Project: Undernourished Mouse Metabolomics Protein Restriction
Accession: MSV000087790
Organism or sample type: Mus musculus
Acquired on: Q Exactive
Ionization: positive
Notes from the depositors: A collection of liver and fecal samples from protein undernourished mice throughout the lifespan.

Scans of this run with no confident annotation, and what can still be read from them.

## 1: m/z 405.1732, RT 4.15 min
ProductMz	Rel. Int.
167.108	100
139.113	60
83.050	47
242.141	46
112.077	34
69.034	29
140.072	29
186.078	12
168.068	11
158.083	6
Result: Unassigned.

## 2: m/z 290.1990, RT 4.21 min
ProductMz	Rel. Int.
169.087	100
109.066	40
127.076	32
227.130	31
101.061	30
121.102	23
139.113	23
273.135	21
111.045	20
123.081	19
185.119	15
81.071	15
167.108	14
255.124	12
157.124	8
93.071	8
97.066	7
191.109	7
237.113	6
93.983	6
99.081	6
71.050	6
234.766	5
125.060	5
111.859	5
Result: Best ion formula, uncertain: C14H28NO5+.

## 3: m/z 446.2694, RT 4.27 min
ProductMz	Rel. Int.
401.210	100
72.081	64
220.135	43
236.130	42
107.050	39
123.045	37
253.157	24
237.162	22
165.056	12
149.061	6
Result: Best ion formula, uncertain: C24H36N3O5+. This scan alone may not settle the call.

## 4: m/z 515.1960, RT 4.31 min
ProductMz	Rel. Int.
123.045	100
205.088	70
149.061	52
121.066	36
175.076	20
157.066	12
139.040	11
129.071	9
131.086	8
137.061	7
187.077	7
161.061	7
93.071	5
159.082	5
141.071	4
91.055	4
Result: Best ion formula, uncertain: C27H31O10+.

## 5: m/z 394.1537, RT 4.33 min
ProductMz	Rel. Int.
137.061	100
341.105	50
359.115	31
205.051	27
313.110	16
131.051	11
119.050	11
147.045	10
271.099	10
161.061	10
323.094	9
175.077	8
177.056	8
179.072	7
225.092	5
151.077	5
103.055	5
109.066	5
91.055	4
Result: Ion C19H24NO8+, likely [M+NH4]+ of C19H20O8; structure open. This scan alone may not settle the call.

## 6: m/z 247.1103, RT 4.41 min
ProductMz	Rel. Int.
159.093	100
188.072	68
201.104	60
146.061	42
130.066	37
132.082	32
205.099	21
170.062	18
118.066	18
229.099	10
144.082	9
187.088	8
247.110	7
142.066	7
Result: Fragment formulas: 201.104 C12H13N2O+, 188.072 C11H10NO2+, 159.093 C10H11N2+, 146.061 C9H8NO+. [M+H]+ of C13H14N2O3, probably N-Acetyltryptophan, CC(=O)NC(Cc1c[nH]c2ccccc12)C(=O)O. Likely class: Carboxylic acids and derivatives.
Possible structures for C13H14N2O3 [M+H]+ (probability): N-Acetyltryptophan, CC(=O)NC(Cc1c[nH]c2ccccc12)C(=O)O (0.88); none of these (0.12)

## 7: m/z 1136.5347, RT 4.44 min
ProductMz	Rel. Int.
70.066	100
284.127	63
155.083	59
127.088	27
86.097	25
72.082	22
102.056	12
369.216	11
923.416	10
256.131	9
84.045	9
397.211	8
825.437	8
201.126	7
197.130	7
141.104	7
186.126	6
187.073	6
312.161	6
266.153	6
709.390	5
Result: Fragments with one fitting formula: 102.056 C4H8NO2+, 86.097 C5H12N+, 84.045 C4H6NO+, 72.082 C4H10N+, 70.066 C4H8N+. Possible markers: 86.097 (leucine or isoleucine immonium), 70.066 (proline immonium).

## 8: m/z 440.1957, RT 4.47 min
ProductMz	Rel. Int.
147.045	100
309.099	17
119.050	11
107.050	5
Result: Ranked ion formulas (unconfirmed): C18H34NO9S+, score 0.16.

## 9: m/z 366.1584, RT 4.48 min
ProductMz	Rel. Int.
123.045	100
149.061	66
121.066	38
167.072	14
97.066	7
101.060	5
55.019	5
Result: Ion C18H24NO7+, likely [M+NH4]+ of C18H20O7; structure open. This scan alone may not settle the call.

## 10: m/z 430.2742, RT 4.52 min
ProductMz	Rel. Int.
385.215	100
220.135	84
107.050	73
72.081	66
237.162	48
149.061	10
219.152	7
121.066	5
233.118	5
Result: Ranked ion formulas (unconfirmed): C29H36NO2+, score 0.72. The first would be C29H35NO2 as [M+H]+. Assuming C29H36NO2+: peaks explained: 385.215 C27H29O2+, 237.162 C18H21+, 220.135 C13H18NO2+, 149.061 C9H9O2+, 107.050 C7H7O+, 72.081 C4H10N+. Neutral losses: C2H7N to 385.215.

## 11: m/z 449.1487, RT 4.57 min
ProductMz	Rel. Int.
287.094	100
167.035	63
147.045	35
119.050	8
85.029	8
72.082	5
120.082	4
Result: Ion C22H25O10+, likely [M+H]+ of C22H24O10; structure open. Likely class: Flavonoids. This scan alone may not settle the call.
Possible structures for C22H24O10 [M+H]+ (probability): Sakuranin, COc1cc2c(c(OC3OC(CO)C(O)C(O)C3O)c1)C(=O)CC(c1ccc(O)cc1)O2 (0.30); COc1cc(OC2OC(CO)C(O)C(O)C2O)cc(O)c1C(=O)C=Cc1ccc(O)cc1 (0.03); COc1cc(O)c(C(=O)C=Cc2ccc(O)cc2)c(OC2OC(CO)C(O)C(O)C2O)c1 (0.03); none of these (0.64)

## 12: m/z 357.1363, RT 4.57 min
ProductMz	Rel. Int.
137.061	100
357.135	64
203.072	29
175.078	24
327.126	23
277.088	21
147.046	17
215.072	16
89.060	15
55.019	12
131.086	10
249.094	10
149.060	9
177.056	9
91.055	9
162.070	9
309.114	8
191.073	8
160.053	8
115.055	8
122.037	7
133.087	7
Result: The ion is C20H21O6+. This scan alone may not settle the call.
Possible structures (probability): Balanophonin, COc1cc(C2Oc3c(OC)cc(C=CC=O)cc3C2CO)ccc1O as [M+H]+ (0.15); Erythro-Guaiacylglycerol-beta-coniferyl aldehyde ether, COc1cc(C(O)C(CO)Oc2ccc(C=CC=O)cc2OC)ccc1O as [M+H-H2O]+ (0.08); COc1cc(C2Oc3cc(C=CCO)cc(OC)c3OC2CO)ccc1O as [M+H-H2O]+ (0.03); none of these (0.74)

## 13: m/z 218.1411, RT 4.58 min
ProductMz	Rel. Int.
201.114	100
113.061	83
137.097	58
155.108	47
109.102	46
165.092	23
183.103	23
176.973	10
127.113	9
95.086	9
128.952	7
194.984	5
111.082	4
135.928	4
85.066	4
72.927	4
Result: Ion C10H20NO4+, likely [M+NH4]+ of C10H16O4; structure open. This scan alone may not settle the call.

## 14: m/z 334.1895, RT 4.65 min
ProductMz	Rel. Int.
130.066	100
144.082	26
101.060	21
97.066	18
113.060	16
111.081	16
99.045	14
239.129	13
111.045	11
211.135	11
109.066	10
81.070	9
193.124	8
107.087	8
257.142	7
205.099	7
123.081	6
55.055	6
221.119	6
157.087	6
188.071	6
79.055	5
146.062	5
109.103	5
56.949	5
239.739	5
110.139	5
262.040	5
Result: Fragments with one fitting formula: 109.103 C8H13+, 107.087 C8H11+, 81.070 C6H9+, 79.055 C6H7+, 55.055 C4H7+.

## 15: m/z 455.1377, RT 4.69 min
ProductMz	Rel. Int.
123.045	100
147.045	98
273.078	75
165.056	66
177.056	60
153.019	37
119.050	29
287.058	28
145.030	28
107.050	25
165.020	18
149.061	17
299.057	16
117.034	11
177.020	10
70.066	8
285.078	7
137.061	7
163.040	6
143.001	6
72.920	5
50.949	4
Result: Ranked ion formulas (unconfirmed): C24H23O9+, score 0.12; C22H23N4O5S+, score 0.10; C21H27O9S+, score 0.09. Fragments with one fitting formula: 70.066 C4H8N+.

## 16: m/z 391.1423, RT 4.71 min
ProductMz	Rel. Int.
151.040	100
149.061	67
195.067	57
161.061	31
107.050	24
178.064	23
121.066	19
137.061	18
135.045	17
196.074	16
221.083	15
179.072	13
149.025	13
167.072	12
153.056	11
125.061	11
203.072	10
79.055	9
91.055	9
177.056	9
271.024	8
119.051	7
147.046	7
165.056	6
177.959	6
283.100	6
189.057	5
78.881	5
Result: Ion C20H23O8+, likely [M+H]+ of C20H22O8; structure open.

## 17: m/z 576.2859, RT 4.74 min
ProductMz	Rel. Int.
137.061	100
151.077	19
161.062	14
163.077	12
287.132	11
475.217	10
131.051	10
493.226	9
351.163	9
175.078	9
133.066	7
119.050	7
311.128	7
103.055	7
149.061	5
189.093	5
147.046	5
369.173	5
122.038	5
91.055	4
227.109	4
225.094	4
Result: [M+NH4]+ of C30H38O10; a weak lead is COc1cc(CC(CO)C(CO)Cc2ccc(OC(CO)C(O)c3ccc(O)c(OC)c3)c(OC)c2)ccc1O or something close to it. This scan alone may not settle the call.
Possible structures for C30H38O10 [M+NH4]+ (probability): COc1cc(CC(CO)C(CO)Cc2ccc(OC(CO)C(O)c3ccc(O)c(OC)c3)c(OC)c2)ccc1O (0.30); none of these (0.70)

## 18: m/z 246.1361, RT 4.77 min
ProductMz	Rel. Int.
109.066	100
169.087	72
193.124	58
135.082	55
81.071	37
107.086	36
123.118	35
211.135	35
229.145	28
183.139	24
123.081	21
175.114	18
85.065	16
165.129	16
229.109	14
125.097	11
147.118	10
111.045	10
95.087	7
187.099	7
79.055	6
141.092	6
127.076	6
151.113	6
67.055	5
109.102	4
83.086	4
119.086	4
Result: Ion C11H20NO5+, likely [M+NH4]+ of C11H16O5; structure open. This scan alone may not settle the call.

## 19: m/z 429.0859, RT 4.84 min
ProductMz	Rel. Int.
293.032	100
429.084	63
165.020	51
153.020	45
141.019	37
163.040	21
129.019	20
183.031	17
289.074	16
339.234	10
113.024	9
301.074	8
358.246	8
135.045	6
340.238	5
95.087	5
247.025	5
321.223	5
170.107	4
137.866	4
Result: Best ion formula, uncertain: C21H17O10+.
